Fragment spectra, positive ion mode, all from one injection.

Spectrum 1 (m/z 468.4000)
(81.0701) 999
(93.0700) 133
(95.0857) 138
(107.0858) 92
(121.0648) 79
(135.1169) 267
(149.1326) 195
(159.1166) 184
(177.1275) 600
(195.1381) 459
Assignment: Small ions: 159.1166 C12H15+, 149.1326 C11H17+, 135.1169 C10H15+, 107.0858 C8H11+, 95.0857 C7H11+, 93.0700 C7H9+, 81.0701 C6H9+. Observed at 355 s.

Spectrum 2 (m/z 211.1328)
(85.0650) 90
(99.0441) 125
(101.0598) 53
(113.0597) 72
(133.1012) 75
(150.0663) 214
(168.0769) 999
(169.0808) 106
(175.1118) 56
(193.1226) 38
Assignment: C12H19O3+; most likely C12H18O3 as [M+H]+. No structure assigned. Observed at 355 s.

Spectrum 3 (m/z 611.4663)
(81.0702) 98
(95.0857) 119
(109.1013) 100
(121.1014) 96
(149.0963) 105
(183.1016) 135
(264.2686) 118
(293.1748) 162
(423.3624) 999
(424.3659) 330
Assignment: Best ion formula, uncertain: C39H63O5+. This spectrum alone may not be enough to confirm it. Confidence 0.58. Observed at 356 s.
Peak assignments: m/z 81.0702 C6H9+ | m/z 95.0857 C7H11+ | m/z 109.1013 C8H13+ | m/z 121.1014 C9H13+ | m/z 149.0963 C10H13O+ | m/z 183.1016 C10H15O3+ | m/z 293.1748 C17H25O4+ | m/z 423.3624 C30H47O+ (loss of C9H16O4)

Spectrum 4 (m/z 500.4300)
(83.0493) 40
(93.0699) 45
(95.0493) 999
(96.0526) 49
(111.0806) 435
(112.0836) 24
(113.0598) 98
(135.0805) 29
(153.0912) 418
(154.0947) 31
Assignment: Tentative formulas, best first: C29H58NO5+ 0.75. Under C29H58NO5+: assigned ions: 153.0912 C9H13O2+, 113.0598 C6H9O2+, 111.0806 C7H11O+, 95.0493 C6H7O+, 93.0699 C7H9+, 83.0493 C5H7O+. Observed at 357 s.

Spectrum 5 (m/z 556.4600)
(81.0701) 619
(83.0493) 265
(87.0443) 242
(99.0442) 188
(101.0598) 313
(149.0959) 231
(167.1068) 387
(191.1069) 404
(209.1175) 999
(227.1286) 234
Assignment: C32H62NO6+; most likely C32H58O6 as [M+NH4]+. No structure assigned. Confidence 0.83. Observed at 357 s.
Peak assignments: m/z 81.0701 C6H9+ | m/z 83.0493 C5H7O+ | m/z 87.0443 C4H7O2+ | m/z 99.0442 C5H7O2+ | m/z 101.0598 C5H9O2+ | m/z 149.0959 C10H13O+ | m/z 167.1068 C10H15O2+ | m/z 191.1069 C12H15O2+ | m/z 209.1175 C12H17O3+ | m/z 227.1286 C12H19O4+

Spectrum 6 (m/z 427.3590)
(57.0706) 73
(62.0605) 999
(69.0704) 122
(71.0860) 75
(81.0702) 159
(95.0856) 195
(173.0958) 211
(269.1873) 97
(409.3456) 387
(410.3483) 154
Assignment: The ion is C29H47O2+. This scan alone may not settle the call. Some main peaks are unassigned, so the spectrum may be mixed. Observed at 357 s.

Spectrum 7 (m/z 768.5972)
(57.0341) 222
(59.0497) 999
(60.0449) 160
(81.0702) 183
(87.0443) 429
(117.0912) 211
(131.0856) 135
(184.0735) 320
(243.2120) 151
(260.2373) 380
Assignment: Small ions: 131.0856 C10H11+, 87.0443 C4H7O2+, 81.0702 C6H9+, 60.0449 C2H6NO+, 59.0497 C3H7O+, 57.0341 C3H5O+. Observed at 359 s.

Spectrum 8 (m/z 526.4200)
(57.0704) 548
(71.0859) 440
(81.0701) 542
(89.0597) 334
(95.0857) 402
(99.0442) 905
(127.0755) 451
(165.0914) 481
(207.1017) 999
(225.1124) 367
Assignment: Small ions: 95.0857 C7H11+, 89.0597 C4H9O2+, 81.0701 C6H9+, 71.0859 C5H11+, 57.0704 C4H9+. Commonly read as 89.0597 (polyethylene glycol unit), though other structures fit. Observed at 359 s.

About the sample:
Organism: Homo sapiens
MS platform: Q Exactive
Method: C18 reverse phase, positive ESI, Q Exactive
Time: day 0
Extract: ethanol-water (9:1)
Material: feces
